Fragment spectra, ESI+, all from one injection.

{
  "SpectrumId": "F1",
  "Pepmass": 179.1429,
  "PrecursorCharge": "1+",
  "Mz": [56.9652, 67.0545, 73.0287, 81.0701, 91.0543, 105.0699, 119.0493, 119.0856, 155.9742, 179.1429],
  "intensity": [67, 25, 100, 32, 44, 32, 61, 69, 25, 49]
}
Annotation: Composition C12H19O+; not identified further. Eluted at 4.5 min.

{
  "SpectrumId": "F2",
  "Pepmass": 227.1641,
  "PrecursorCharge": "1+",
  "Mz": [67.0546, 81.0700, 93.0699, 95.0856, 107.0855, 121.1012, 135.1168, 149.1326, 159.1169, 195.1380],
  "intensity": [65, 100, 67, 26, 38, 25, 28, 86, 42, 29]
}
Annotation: C13H23O3+; most likely C13H22O3 as [M+H]+. No structure assigned. Class: Fatty Acyls. Eluted at 4.5 min.
Peak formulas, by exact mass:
  195.1380 C12H19O2+
  159.1169 C12H15+
  149.1326 C11H17+
  135.1168 C10H15+
  121.1012 C9H13+
  107.0855 C8H11+
  95.0856 C7H11+
  93.0699 C7H9+
  81.0700 C6H9+
  67.0546 C5H7+

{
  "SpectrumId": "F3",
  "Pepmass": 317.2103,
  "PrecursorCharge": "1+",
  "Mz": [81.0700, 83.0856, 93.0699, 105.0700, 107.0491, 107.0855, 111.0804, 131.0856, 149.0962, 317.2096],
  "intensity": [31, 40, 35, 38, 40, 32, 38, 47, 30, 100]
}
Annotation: Best ion formula, uncertain: C18H30NaO3+. Another ion of the same compound would help confirm this. Eluted at 4.4 min.
Peak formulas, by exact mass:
  317.2096 C18H30NaO3+ (precursor)
  149.0962 C10H13O+
  131.0856 C10H11+
  111.0804 C7H11O+
  107.0855 C8H11+
  107.0491 C7H7O+
  105.0700 C8H9+
  93.0699 C7H9+
  83.0856 C6H11+
  81.0700 C6H9+

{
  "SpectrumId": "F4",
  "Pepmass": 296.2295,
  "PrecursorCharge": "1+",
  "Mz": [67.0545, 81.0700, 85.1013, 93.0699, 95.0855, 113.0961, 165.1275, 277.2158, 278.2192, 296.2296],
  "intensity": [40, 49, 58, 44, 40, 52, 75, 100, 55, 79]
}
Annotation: Tentatively the lipid FA 18:3;O (C18H30O3, [M+H]+). The selected precursor is its M+1 isotope peak. Eluted at 4.5 min.

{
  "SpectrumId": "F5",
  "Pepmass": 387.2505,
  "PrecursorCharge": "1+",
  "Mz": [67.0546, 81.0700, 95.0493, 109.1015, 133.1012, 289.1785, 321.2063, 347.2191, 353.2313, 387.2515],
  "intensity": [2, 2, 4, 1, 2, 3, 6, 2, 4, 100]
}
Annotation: C22H36NaO4+; most likely C22H36O4 as [M+Na]+. No structure assigned. Eluted at 4.4 min.
Ranked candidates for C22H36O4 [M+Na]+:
  Clinprost, CCCCCC(O)C=CC1C(O)CC2C=C(CCCCC(=O)OC)CC21 (0.19)
  Ciprostene (calcium salt), CCCCCC(O)C=CC1C(O)CC2(C)CC(=CCCCC(=O)O)CC12 (0.15)
  CCCCC(C)(O)CC=CC1C=CC(=O)C1CCCCCCC(=O)OC (0.08)
  CCCCCC(C)(O)C=CC=CC=CC=CC(O)C(O)CCCC(C)=O (0.05)
  other (0.53)
Peak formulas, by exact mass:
  387.2515 C22H36NaO4+ (precursor)
  347.2191 C19H32NaO4+
  321.2063 C19H29O4+
  133.1012 C10H13+
  109.1015 C8H13+
  95.0493 C6H7O+
  81.0700 C6H9+
  67.0546 C5H7+

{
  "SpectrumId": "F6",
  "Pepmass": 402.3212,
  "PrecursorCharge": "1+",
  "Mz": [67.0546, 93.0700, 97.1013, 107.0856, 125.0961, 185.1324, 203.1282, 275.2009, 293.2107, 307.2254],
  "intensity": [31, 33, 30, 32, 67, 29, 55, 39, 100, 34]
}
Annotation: Best ion formula, uncertain: C22H44NO5+. Eluted at 4.3 min.
Peak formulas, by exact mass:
  307.2254 C19H31O3+
  203.1282 C10H19O4+
  185.1324 C14H17+
  125.0961 C8H13O+
  107.0856 C8H11+
  97.1013 C7H13+
  93.0700 C7H9+
  67.0546 C5H7+

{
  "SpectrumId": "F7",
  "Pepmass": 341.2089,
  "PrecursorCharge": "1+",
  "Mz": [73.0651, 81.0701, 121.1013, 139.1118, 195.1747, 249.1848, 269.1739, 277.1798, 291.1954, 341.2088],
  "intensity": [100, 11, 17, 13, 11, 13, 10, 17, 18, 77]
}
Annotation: Ranked ion formulas (unconfirmed): C22H29O3+ 0.61; C20H30NaO3+ 0.23. If C22H29O3+: assigned ions: 291.1954 C18H27O3+, 277.1798 C17H25O3+, 249.1848 C16H25O2+, 195.1747 C13H23O+, 139.1118 C9H15O+, 121.1013 C9H13+, 81.0701 C6H9+, 73.0651 C4H9O+. Eluted at 4.3 min.

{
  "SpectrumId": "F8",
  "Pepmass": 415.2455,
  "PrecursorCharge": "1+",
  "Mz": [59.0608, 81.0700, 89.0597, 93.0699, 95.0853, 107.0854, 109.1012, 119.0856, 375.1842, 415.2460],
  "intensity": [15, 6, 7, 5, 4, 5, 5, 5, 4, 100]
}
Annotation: C23H36NaO5+; most likely C23H36O5 as [M+Na]+. No structure assigned. A better scan would help confirm this. Eluted at 4.3 min.
Peak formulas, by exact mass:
  415.2460 C23H36NaO5+ (precursor)
  119.0856 C9H11+
  109.1012 C8H13+
  107.0854 C8H11+
  95.0853 C7H11+
  93.0699 C7H9+
  81.0700 C6H9+

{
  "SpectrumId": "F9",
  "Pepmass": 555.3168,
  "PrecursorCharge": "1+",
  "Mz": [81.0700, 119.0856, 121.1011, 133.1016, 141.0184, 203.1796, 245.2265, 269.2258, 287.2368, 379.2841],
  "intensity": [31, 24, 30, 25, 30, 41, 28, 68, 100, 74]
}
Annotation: Best ion formula, uncertain: C29H47O10+. Eluted at 4.4 min.
Peak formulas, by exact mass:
  379.2841 C23H39O4+
  287.2368 C20H31O+
  269.2258 C20H29+
  245.2265 C18H29+
  203.1796 C15H23+
  141.0184 C6H5O4+
  133.1016 C10H13+
  121.1011 C9H13+
  119.0856 C9H11+
  81.0700 C6H9+

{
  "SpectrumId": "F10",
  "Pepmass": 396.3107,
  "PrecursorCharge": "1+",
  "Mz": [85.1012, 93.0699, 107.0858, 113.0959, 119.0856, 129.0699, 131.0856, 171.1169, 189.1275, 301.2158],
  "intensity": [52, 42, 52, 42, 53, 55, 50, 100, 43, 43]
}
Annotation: Best ion formula, uncertain: C23H42NO4+. Eluted at 4.5 min.
Ranked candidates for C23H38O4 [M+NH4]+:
  CCCCCC(O)C=CC1C=CC(=O)C1CCCCCCC(=O)OC(C)C (0.07)
  Meteneprost, C=C1CC(O)C(C=CC(O)C(C)(C)CCCC)C1CC=CCCCC(=O)O (0.05)
  other (0.88)
Peak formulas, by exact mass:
  301.2158 C20H29O2+
  189.1275 C13H17O+
  171.1169 C13H15+
  131.0856 C10H11+
  129.0699 C10H9+
  119.0856 C9H11+
  113.0959 C7H13O+
  107.0858 C8H11+
  93.0699 C7H9+
  85.1012 C6H13+

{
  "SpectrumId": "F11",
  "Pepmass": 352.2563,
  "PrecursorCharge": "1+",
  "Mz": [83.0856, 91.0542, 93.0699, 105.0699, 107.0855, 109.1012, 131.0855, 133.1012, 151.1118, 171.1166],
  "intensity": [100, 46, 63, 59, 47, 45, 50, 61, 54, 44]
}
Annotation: Best ion formula, uncertain: C21H35O4+. The selected precursor is its M+1 isotope peak. Eluted at 4.6 min.

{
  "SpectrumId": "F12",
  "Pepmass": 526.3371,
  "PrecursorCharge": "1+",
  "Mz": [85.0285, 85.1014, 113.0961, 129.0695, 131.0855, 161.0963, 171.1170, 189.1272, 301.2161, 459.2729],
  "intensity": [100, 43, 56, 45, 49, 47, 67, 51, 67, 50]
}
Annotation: C28H48NO8+; most likely C28H44O8 as [M+NH4]+. No structure assigned. Eluted at 4.5 min.
Peak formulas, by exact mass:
  459.2729 C27H39O6+
  301.2161 C20H29O2+
  189.1272 C13H17O+
  171.1170 C13H15+
  161.0963 C11H13O+
  131.0855 C10H11+
  129.0695 C10H9+
  113.0961 C7H13O+
  85.1014 C6H13+
  85.0285 C4H5O2+

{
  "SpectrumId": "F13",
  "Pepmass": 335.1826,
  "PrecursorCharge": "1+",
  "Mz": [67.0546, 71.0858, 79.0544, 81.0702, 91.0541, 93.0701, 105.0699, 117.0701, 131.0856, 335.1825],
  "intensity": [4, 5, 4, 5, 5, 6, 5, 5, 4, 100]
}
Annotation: C17H28NaO5+; most likely C17H28O5 as [M+Na]+. No structure assigned. Another ion of the same compound would help confirm this. Eluted at 4.2 min.
Peak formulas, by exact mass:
  335.1825 C17H28NaO5+ (precursor)
  131.0856 C10H11+
  117.0701 C9H9+
  105.0699 C8H9+
  93.0701 C7H9+
  91.0541 C7H7+
  81.0702 C6H9+
  79.0544 C6H7+
  71.0858 C5H11+
  67.0546 C5H7+

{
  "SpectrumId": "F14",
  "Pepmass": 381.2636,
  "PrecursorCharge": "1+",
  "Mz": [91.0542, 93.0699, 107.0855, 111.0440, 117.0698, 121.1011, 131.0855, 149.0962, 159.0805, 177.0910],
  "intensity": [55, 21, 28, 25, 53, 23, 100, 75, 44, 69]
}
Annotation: C22H37O5+; most likely C22H36O5 as [M+H]+. No structure assigned. Eluted at 4.4 min.
Peak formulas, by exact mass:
  177.0910 C11H13O2+
  159.0805 C11H11O+
  149.0962 C10H13O+
  131.0855 C10H11+
  121.1011 C9H13+
  117.0698 C9H9+
  111.0440 C6H7O2+
  107.0855 C8H11+
  93.0699 C7H9+
  91.0542 C7H7+

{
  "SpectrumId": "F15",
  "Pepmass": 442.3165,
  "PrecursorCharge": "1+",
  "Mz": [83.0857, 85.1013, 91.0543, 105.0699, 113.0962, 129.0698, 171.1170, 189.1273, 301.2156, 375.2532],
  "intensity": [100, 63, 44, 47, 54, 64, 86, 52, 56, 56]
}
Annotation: Ranked ion formulas (unconfirmed): C24H44NO6+ 0.77. If C24H44NO6+: fragments: 375.2532 C23H35O4+, 189.1273 C13H17O+, 171.1170 C13H15+, 129.0698 C10H9+, 113.0962 C7H13O+, 105.0699 C8H9+, 91.0543 C7H7+, 85.1013 C6H13+, 83.0857 C6H11+. Eluted at 4.3 min.

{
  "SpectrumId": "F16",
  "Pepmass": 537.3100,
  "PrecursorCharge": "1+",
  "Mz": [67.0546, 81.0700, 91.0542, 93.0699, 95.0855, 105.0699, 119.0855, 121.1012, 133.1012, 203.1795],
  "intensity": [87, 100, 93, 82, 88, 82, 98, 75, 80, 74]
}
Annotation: Fragments with one fitting formula: 133.1012 C10H13+, 121.1012 C9H13+, 119.0855 C9H11+, 105.0699 C8H9+, 95.0855 C7H11+, 93.0699 C7H9+, 91.0542 C7H7+, 81.0700 C6H9+, 67.0546 C5H7+. Often a marker: 91.0542 (benzyl or tropylium); isomers are possible. Eluted at 4.4 min.

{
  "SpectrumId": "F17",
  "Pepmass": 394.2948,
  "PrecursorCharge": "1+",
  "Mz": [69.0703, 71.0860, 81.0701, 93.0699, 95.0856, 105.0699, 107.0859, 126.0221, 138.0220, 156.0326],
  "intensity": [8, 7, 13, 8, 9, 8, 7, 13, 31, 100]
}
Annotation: Composition C23H40NO4+; not identified further. A better scan would help confirm this. Some main peaks are unassigned, so the spectrum may be mixed. Eluted at 4.3 min.

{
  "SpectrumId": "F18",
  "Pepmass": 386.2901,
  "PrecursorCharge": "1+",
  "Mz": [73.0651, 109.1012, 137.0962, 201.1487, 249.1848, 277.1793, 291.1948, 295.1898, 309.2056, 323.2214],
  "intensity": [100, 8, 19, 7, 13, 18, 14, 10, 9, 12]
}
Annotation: Best ion formula, uncertain: C21H40NO5+. Eluted at 4.3 min.
Peak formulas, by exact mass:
  323.2214 C19H31O4+
  309.2056 C18H29O4+
  291.1948 C18H27O3+
  201.1487 C11H21O3+
  137.0962 C9H13O+
  109.1012 C8H13+
  73.0651 C4H9O+

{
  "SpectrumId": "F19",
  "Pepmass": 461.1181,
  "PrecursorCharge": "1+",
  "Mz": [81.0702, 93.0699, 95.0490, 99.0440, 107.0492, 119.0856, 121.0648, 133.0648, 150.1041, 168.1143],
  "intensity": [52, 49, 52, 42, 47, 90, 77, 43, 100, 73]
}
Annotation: Fragments with one fitting formula: 119.0856 C9H11+, 93.0699 C7H9+, 81.0702 C6H9+. Ranked ion formulas (unconfirmed): C21H21N2O10+ 0.25. Eluted at 4.2 min.

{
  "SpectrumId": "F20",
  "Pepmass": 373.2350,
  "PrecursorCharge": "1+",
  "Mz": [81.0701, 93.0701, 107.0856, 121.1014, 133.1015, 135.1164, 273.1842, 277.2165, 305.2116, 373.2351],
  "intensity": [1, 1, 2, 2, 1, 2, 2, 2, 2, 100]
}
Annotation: Best ion formula, uncertain: C21H34NaO4+. A better scan would help confirm this. Eluted at 4.4 min.
Peak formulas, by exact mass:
  373.2351 C21H34NaO4+ (precursor)
  305.2116 C19H29O3+
  277.2165 C18H29O2+
  273.1842 C18H25O2+
  135.1164 C10H15+
  133.1015 C10H13+
  121.1014 C9H13+
  107.0856 C8H11+
  93.0701 C7H9+
  81.0701 C6H9+

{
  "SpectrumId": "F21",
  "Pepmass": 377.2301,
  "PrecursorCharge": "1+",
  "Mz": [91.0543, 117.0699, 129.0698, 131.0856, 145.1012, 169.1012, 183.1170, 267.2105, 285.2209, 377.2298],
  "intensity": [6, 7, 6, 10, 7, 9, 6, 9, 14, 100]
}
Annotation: C20H34NaO5+; most likely C20H34O5 as [M+Na]+. No structure assigned. A better scan would help confirm this. Eluted at 4.1 min.
Ranked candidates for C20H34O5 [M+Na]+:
  PGD1, CCCCCC(O)C=CC1C(=O)CC(O)C1CCCCCCC(=O)O (0.11)
  CCCCCC(O)C=CC(C=O)C(CCCCCCC(=O)O)C(C)=O (0.07)
  6-beta-Prostaglandin I1, CCCCCC(O)C=CC1C(O)CC2OC(CCCCC(=O)O)CC21 (0.05)
  Prostaglandin H1, CCCCCC(O)C=CC1C2CC(OO2)C1CCCCCCC(=O)O (0.03)
  other (0.74)
Peak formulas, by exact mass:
  377.2298 C20H34NaO5+ (precursor)
  285.2209 C20H29O+
  183.1170 C14H15+
  169.1012 C13H13+
  145.1012 C11H13+
  131.0856 C10H11+
  129.0698 C10H9+
  117.0699 C9H9+
  91.0543 C7H7+

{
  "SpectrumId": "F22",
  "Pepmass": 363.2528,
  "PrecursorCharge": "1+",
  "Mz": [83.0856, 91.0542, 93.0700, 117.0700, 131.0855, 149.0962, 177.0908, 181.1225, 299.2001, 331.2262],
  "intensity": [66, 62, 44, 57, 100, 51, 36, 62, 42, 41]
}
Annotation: C22H35O4+; most likely C22H34O4 as [M+H]+. No structure assigned. Eluted at 4.5 min.
Peak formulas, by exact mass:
  331.2262 C21H31O3+
  299.2001 C20H27O2+
  181.1225 C11H17O2+
  177.0908 C11H13O2+
  149.0962 C10H13O+
  131.0855 C10H11+
  117.0700 C9H9+
  93.0700 C7H9+
  91.0542 C7H7+
  83.0856 C6H11+

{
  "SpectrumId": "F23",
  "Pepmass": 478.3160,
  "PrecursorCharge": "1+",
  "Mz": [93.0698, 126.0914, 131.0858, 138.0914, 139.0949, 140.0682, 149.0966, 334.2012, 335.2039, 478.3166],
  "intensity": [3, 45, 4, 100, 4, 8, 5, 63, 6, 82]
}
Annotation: Composition C27H44NO6+; not identified further. Class: Benzene and substituted derivatives. A better scan would help confirm this. Eluted at 4.2 min.
Peak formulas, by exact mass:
  478.3166 C27H44NO6+ (precursor)
  334.2012 C19H28NO4+
  149.0966 C10H13O+
  131.0858 C10H11+

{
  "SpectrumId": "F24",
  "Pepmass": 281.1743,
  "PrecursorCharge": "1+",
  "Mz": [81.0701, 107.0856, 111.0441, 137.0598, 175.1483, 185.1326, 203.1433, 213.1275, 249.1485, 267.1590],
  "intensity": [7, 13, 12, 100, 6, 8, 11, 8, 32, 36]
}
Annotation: C16H25O4+; most likely C16H24O4 as [M+H]+. No structure assigned. Eluted at 4.2 min.
Peak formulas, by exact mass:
  267.1590 C15H23O4+
  249.1485 C15H21O3+
  213.1275 C15H17O+
  203.1433 C14H19O+
  185.1326 C14H17+
  175.1483 C13H19+
  137.0598 C8H9O2+
  111.0441 C6H7O2+
  107.0856 C8H11+
  81.0701 C6H9+

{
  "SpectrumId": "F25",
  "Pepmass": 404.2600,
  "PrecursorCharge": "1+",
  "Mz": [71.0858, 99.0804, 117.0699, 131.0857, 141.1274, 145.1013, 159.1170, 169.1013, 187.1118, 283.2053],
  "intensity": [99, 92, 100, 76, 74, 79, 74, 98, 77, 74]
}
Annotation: Fragments with one fitting formula: 169.1013 C13H13+, 159.1170 C12H15+, 145.1013 C11H13+, 131.0857 C10H11+, 117.0699 C9H9+, 71.0858 C5H11+. Ranked ion formulas (unconfirmed): C27H34NO2+ 0.28. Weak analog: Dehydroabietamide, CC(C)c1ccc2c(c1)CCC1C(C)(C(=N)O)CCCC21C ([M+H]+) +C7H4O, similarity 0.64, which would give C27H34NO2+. Eluted at 4.4 min.

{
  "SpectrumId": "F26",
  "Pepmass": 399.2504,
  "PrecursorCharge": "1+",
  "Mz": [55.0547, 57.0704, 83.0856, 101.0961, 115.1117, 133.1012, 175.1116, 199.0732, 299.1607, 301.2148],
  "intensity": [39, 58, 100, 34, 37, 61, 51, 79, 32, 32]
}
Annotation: [M+H]+ of C18H39O7P; best candidate, uncertain: Tri(butoxyethyl)phosphate, CCCCOCCOP(=O)(OCCOCCCC)OCCOCCCC. A better scan would help confirm this. Eluted at 4.6 min.
Ranked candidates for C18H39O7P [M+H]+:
  Tri(butoxyethyl)phosphate, CCCCOCCOP(=O)(OCCOCCCC)OCCOCCCC (0.64)
  tris[2-(2-methylpropoxy)ethyl] phosphate, CC(C)COCCOP(=O)(OCCOCC(C)C)OCCOCC(C)C (0.03)
  tris(2-butan-2-yloxyethyl) phosphate, CCC(C)OCCOP(=O)(OCCOC(C)CC)OCCOC(C)CC (0.03)
  other (0.30)
Peak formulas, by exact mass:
  299.1607 C12H28O6P+
  199.0732 C6H16O5P+
  175.1116 C12H15O+
  133.1012 C10H13+
  115.1117 C7H15O+
  101.0961 C6H13O+
  83.0856 C6H11+
  57.0704 C4H9+
  55.0547 C4H7+

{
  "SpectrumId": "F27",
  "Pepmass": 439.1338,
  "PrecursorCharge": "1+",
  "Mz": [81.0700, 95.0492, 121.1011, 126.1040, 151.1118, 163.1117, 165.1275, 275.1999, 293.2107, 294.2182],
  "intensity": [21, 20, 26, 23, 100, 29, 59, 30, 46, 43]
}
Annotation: Fragments with one fitting formula: 121.1011 C9H13+, 81.0700 C6H9+. Eluted at 4.3 min.

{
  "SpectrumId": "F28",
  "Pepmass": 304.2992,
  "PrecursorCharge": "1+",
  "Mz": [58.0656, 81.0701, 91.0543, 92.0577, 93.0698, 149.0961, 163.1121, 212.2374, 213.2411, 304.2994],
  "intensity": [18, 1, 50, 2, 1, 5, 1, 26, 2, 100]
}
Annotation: Tentatively Benzododecinium, CCCCCCCCCCCC[N+](C)(C)Cc1ccccc1 or a related isomer (C21H38N, [M]+). Class: Benzene and substituted derivatives. Eluted at 4.3 min.
Ranked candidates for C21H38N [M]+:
  Benzododecinium, CCCCCCCCCCCC[N+](C)(C)Cc1ccccc1 (0.69)
  other (0.31)
Peak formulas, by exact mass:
  304.2994 C21H38N+ (precursor)
  212.2374 C14H30N+
  91.0543 C7H7+
  58.0656 C3H8N+

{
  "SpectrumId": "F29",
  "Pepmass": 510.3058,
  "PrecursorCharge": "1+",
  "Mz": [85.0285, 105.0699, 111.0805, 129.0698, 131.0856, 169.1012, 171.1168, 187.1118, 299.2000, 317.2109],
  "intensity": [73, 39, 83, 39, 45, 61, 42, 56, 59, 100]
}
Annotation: Best ion formula, uncertain: C27H44NO8+. Eluted at 4.4 min.
Peak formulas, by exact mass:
  317.2109 C20H29O3+
  299.2000 C20H27O2+
  187.1118 C13H15O+
  171.1168 C13H15+
  169.1012 C13H13+
  131.0856 C10H11+
  129.0698 C10H9+
  111.0805 C7H11O+
  105.0699 C8H9+
  85.0285 C4H5O2+

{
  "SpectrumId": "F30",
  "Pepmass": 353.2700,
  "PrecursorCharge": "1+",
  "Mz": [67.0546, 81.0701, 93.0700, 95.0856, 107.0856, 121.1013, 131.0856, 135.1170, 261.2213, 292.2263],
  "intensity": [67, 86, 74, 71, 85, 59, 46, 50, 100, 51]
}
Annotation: Tentatively the lipid MG 18:3 (C21H36O4, [M+H]+). Eluted at 4.2 min.
Peak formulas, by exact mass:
  261.2213 C18H29O+
  135.1170 C10H15+
  131.0856 C10H11+
  121.1013 C9H13+
  107.0856 C8H11+
  95.0856 C7H11+
  93.0700 C7H9+
  81.0701 C6H9+
  67.0546 C5H7+

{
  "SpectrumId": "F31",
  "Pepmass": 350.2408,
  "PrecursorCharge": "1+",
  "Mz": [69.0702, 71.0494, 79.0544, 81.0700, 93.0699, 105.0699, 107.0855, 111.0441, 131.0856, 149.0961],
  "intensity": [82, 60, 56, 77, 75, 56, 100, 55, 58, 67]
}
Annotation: Best ion formula, uncertain: C21H33O4+. The selected precursor is its M+1 isotope peak. Eluted at 4.3 min.

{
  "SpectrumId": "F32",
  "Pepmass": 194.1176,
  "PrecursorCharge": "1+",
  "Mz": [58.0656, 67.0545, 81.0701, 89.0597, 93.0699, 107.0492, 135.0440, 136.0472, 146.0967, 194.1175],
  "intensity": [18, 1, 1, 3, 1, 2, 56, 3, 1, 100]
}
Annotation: C11H16NO2+; most likely C11H16NO2 as [M]+. No structure assigned. Eluted at 4.5 min.
Ranked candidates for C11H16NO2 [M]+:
  (4-carboxyphenyl)methyl-trimethylazanium, C[N+](C)(C)Cc1ccc(C(=O)O)cc1 (0.57)
  (3-carboxyphenyl)methyl-trimethylazanium, C[N+](C)(C)Cc1cccc(C(=O)O)c1 (0.06)
  other (0.37)
Peak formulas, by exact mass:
  194.1175 C11H16NO2+ (precursor)
  135.0440 C8H7O2+
  107.0492 C7H7O+
  58.0656 C3H8N+

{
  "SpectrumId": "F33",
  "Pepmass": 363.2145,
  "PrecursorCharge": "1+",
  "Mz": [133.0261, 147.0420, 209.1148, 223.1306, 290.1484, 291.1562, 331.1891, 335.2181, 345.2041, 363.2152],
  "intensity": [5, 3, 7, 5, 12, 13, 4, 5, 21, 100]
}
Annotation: C19H32NaO5+; most likely C19H32O5 as [M+Na]+. No structure assigned. A better scan would help confirm this. Eluted at 4.3 min.
Peak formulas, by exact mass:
  363.2152 C19H32NaO5+ (precursor)
  345.2041 C19H30NaO4+
  335.2181 C18H32NaO4+
  331.1891 C18H28NaO4+
  291.1562 C15H24NaO4+
  290.1484 C15H23NaO4+•
  223.1306 C11H20NaO3+
  209.1148 C10H18NaO3+
  147.0420 C7H8NaO2+
  133.0261 C6H6NaO2+

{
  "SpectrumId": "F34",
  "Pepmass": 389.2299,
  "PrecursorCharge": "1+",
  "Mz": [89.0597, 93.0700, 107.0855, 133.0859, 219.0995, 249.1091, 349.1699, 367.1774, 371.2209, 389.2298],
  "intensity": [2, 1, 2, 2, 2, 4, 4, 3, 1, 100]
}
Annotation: C21H34NaO5+; most likely C21H34O5 as [M+Na]+. No structure assigned. A better scan would help confirm this. Eluted at 4.2 min.
Peak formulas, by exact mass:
  389.2298 C21H34NaO5+ (precursor)
  371.2209 C21H32NaO4+
  249.1091 C12H18NaO4+
  219.0995 C11H16NaO3+
  107.0855 C8H11+
  93.0700 C7H9+

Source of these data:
Source given for the study: environmental samples
Instrument: Q Exactive
Preparation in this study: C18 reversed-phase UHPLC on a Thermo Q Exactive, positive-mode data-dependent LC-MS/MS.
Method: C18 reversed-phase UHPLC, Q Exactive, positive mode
Project: EMP 500 Metabolomics
